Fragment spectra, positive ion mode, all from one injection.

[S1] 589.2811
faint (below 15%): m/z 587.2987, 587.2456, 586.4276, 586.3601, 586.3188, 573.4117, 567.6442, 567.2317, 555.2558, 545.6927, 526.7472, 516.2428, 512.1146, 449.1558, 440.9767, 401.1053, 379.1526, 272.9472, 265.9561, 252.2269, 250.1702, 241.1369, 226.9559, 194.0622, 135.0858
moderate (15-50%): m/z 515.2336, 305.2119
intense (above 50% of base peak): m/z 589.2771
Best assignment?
The ion is C34H38N4NaO4+. This ion alone may not settle the call. Eluted at 6.8 min.

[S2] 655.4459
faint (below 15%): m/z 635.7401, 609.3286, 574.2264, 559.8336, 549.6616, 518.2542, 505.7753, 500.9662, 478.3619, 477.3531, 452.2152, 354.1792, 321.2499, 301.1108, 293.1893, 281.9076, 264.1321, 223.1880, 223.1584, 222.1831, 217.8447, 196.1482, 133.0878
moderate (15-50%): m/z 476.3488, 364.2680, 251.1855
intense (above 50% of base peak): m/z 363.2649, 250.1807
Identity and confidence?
Ion C37H59N4O6+, likely [M+H]+ of C37H58N4O6; structure open. Eluted at 5.8 min.
Possible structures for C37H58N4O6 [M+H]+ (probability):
C#CCCCCC(C)C(=O)N(C)C(C(=O)N(C)C(C(=O)N(C)C(C(=O)N(C)C(Cc1ccccc1)C(=O)O)C(C)C)C(C)C)C(C)C (in silico): 0.20
something else: 0.80
Fragment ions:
250.1807 C15H24NO2+

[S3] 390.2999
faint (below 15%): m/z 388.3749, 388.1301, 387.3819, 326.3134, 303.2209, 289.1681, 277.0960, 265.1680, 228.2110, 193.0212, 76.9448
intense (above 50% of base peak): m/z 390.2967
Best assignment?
The ion is C22H41NNaO3+. This ion alone may not settle the call. Eluted at 7.8 min.

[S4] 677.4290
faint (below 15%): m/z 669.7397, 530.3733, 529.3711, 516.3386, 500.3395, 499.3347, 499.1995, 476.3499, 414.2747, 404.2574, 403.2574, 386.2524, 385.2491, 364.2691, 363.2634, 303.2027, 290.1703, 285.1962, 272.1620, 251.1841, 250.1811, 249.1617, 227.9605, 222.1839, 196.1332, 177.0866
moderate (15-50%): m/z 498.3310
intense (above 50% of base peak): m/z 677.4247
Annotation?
Ion C37H58N4NaO6+, likely [M+Na]+ of C37H58N4O6; structure open. This ion alone may not settle the call. Eluted at 5.9 min.
Fragment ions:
196.1332 C11H18NO2+
250.1811 C15H24NO2+
677.4247 C37H58N4NaO6+ precursor

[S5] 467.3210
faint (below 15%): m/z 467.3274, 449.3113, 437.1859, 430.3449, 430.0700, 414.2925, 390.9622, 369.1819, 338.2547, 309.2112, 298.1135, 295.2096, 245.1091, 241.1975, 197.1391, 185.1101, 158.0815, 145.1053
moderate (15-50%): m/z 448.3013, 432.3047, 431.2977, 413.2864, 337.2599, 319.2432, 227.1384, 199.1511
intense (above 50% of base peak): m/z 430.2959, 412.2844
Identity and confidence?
Tentative composition C26H44NO6+. The selected precursor is its M+1 isotope peak. Eluted at 3.0 min.

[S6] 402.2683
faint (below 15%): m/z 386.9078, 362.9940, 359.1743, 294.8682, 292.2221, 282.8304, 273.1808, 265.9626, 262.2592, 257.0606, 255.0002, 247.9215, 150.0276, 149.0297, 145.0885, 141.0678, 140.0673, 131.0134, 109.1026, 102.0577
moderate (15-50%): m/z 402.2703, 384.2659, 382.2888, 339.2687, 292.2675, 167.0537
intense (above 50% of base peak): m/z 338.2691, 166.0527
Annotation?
Tentative composition C21H40NO4S+. Eluted at 5.1 min.

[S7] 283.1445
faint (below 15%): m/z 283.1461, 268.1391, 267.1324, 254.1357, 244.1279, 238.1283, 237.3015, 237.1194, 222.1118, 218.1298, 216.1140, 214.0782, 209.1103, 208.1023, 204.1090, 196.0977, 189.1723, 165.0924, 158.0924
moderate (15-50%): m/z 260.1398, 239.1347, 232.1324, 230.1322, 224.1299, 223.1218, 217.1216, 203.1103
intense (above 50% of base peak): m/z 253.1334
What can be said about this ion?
Tentative composition C17H19N2O2+. Eluted at 8.1 min.
Fragment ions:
165.0924 C10H13O2+ (C7H6N2 lost)
217.1216 C14H17O2+ (C3H2N2 lost)
223.1218 C15H15N2+ (C2H4O2 lost)
253.1334 C16H17N2O+ (CH2O lost)
283.1461 C17H19N2O2+ precursor

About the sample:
Sample origin: Cyanobacteria
MS platform: maXis
Preparation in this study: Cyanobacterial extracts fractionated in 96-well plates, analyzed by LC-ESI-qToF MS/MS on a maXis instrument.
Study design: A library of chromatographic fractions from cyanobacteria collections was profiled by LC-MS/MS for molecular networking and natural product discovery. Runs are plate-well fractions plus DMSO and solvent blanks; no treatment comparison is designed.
Sample: method: LC-ESI-qToF MS/MS, maXis
Study: Cyanobacteria
